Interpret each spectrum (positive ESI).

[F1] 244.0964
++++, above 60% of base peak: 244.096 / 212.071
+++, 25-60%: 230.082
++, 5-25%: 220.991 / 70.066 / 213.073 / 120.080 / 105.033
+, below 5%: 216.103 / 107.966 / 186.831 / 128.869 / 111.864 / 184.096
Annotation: Likely formula C14H13NO3 ([M+H]+, ion C14H14NO3+). Estimated probability 0.70. RT = 2.6 min.
Annotated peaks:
  70.066 C4H8N+
  105.033 C7H5O+
  120.080 C8H10N+
  212.071 C13H10NO2+ (CH4O lost)
  216.103 C13H14NO2+ (CO lost)
  230.082 C13H12NO3+ (CH2 lost)
  244.096 C14H14NO3+ precursor

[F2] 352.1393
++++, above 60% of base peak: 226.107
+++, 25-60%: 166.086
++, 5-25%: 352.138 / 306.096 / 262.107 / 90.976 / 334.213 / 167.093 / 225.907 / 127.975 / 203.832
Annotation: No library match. Ranked ion formulas (unconfirmed): C17H22NO7+ 0.66. Assuming C17H22NO7+: assigned ions: 306.096 C15H16NO6+, 262.107 C14H16NO4+, 226.107 C11H16NO4+, 166.086 C9H12NO2+. Neutral losses: C2H6O to 306.096. RT = 2.6 min

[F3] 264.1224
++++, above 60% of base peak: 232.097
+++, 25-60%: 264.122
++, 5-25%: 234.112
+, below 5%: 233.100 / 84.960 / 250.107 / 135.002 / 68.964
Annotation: Ion formula probably C14H18NO4+. Estimated probability 0.86. RT = 2.6 min.
Annotated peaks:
  232.097 C13H14NO3+ (CH4O lost)
  234.112 C13H16NO3+ (CH2O lost)
  264.122 C14H18NO4+ precursor

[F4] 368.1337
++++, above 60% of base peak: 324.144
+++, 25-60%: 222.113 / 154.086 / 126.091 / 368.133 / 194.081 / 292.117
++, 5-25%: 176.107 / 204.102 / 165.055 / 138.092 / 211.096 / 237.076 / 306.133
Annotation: Likely formula C17H21NO8 ([M+H]+, ion C17H22NO8+). Estimated probability 0.86. RT = 2.6 min.
Annotated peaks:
  126.091 C7H12NO+
  138.092 C8H12NO+
  154.086 C8H12NO2+
  165.055 C9H9O3+
  176.107 C11H14NO+
  194.081 C10H12NO3+
  204.102 C12H14NO2+
  211.096 C11H15O4+
  222.113 C12H16NO3+
  237.076 C12H13O5+
  292.117 C15H18NO5+ (C2H4O3 lost)
  306.133 C16H20NO5+ (CH2O3 lost)
  324.144 C16H22NO6+ (CO2 lost)
  368.133 C17H22NO8+ precursor

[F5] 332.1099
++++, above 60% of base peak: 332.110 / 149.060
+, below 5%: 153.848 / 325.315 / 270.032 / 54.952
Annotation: Ion formula probably C15H19NNaO6+. Another ion of the same compound would help confirm this. Estimated probability 0.80. RT = 2.6 min.
Annotated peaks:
  149.060 C9H9O2+
  332.110 C15H19NNaO6+ precursor

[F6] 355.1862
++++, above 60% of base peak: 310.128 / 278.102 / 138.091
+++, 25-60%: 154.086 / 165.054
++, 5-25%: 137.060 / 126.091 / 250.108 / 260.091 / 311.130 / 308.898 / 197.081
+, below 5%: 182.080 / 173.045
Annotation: Ion formula probably C17H27N2O6+. Estimated probability 0.51. RT = 2.6 min.
Annotated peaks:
  126.091 C7H12NO+
  137.060 C8H9O2+
  138.091 C8H12NO+
  154.086 C8H12NO2+
  165.054 C9H9O3+
  182.080 C9H12NO3+
  197.081 C10H13O4+
  250.108 C13H16NO4+
  260.091 C14H14NO4+ (C3H13NO2 lost)
  278.102 C14H16NO5+ (C3H11NO lost)
  310.128 C15H20NO6+ (C2H7N lost)

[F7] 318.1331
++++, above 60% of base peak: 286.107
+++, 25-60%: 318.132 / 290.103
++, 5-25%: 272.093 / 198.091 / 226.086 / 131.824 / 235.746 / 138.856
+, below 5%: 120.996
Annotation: Ion formula probably C17H20NO5+. Estimated probability 0.68. RT = 2.6 min.
Annotated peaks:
  198.091 C13H12NO+
  226.086 C14H12NO2+ (C3H8O3 lost)
  272.093 C15H14NO4+ (C2H6O lost)
  286.107 C16H16NO4+ (CH4O lost)
  290.103 C15H16NO5+ (C2H4 lost)
  318.132 C17H20NO5+ precursor
Ranked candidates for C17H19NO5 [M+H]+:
  CCOc1cc(C=C2C(=O)N(C)C(C)=C2C(=O)OC)ccc1O 20%
  COC(=O)C1=C(C)NC(C)=C(C(=O)OC)C1c1cccc(O)c1 4%
  C=C1NC(C)=C(C(=O)OC)C(c2cccc(O)c2)C1C(=O)OC 4%
  other 72%

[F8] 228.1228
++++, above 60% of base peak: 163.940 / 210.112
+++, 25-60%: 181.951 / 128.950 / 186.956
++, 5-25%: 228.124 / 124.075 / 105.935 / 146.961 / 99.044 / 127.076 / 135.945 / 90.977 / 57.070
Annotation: Ion formula probably C11H18NO4+. RT = 2.6 min

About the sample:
Acquired on: Q Exactive
Study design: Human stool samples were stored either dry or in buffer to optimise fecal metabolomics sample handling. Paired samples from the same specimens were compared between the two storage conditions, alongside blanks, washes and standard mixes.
This injection: material: standard mix; method: C18 RP UHPLC positive, Q Exactive; run type: standard
Study: Neurogerm Core buffer-stored samples.
